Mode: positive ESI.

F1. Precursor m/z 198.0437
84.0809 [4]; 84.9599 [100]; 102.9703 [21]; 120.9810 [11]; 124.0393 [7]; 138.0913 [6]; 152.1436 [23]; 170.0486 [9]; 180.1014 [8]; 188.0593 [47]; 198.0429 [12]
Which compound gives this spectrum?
Likely calcium adduct ion: CaC7H12NO3+. (p = 0.66). tR 2.8 min.

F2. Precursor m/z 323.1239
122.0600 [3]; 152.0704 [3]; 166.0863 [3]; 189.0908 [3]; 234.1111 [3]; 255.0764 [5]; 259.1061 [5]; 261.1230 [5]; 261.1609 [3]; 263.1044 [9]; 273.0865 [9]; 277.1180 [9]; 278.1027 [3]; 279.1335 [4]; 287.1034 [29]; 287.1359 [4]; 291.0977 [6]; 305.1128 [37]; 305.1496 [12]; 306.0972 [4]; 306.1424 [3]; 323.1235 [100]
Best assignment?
Neutral losses: H2O to 305.1128, CH4O to 291.0977, 2 H2O to 287.1034, CH2O2 to 277.1180. Likely formula C15H18N2O6 ([M+H]+, ion C15H19N2O6+). (p = 0.87). tR 2.8 min.

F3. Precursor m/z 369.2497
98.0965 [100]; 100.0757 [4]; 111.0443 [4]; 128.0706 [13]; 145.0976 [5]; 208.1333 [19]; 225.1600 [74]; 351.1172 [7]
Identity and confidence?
Ion formula probably C18H33N4O4+. (p = 0.79). tR 2.8 min.
Possible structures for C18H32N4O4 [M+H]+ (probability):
- NC(=O)CCCCC(=O)NC1(NC(=O)CCCCC(N)=O)CCCCC1 (in silico) 0.14
- not listed 0.86

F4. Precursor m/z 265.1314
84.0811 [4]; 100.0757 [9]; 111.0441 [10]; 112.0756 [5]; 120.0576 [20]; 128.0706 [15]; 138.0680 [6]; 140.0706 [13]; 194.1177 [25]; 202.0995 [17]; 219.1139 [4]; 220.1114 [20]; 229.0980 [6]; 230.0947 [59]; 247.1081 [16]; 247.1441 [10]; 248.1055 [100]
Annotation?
Neutral losses: NH3 to 248.1055, H2O + NH3 to 230.0947. Tentative formulas, best first: C10H22N2O4P+ (78% of fragment height). The first would be C10H21N2O4P as [M+H]+. Assuming C10H22N2O4P+: fragment formulas: 248.1055 C10H19NO4P+, 230.0947 C10H17NO3P+, 100.0757 C5H10NO+. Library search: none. tR 2.8 min.

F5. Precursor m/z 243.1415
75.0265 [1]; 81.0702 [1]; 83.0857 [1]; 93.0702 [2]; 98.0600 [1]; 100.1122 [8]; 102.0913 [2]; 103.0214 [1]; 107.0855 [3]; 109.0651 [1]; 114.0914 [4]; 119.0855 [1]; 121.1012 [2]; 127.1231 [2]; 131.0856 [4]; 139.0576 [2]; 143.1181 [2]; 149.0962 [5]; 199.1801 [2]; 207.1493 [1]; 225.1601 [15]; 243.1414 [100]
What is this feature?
Ion formula probably C12H20NO4+. The selected precursor is its M+1 isotope peak. (p = 0.57). tR 2.9 min.

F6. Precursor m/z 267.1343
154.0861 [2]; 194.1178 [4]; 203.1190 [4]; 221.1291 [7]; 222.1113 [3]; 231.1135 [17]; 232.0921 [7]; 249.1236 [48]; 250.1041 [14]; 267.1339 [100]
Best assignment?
Neutral losses: H2O to 249.1236, 2 H2O to 231.1135, CH2O2 to 221.1291. Peaks explained: 249.1236 C13H17N2O3+, 231.1135 C13H15N2O2+, 221.1291 C12H17N2O2+, 203.1190 C12H15N2O+. Likely formula C13H18N2O4 ([M+H]+, ion C13H19N2O4+). (p = 0.72). tR 2.9 min.

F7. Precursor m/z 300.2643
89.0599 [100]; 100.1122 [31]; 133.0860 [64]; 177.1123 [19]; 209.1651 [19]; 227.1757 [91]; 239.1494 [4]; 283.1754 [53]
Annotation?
Low-mass fragments fit 100.1122 C6H14N+, 89.0599 C4H9O2+. Often a marker: 89.0599 (polyethylene glycol unit); isomers are possible. No formula scored well. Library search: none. tR 3.0 min.

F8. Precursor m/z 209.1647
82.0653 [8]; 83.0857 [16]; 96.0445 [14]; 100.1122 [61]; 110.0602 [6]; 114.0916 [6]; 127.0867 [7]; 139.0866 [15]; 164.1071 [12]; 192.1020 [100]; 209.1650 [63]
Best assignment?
Neutral losses: C2H7N to 164.1071. Ion formula probably C12H21N2O+. (p = 0.75). tR 3.0 min.

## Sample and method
Source given for the study: environmental samples
MS platform: Q Exactive
Study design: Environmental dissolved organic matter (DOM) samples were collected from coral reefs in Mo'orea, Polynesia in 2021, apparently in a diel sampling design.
Setting: coral reef
Material: reef water dissolved organic matter
Dataset: Moorea2021 Diel PearlJam Recharge
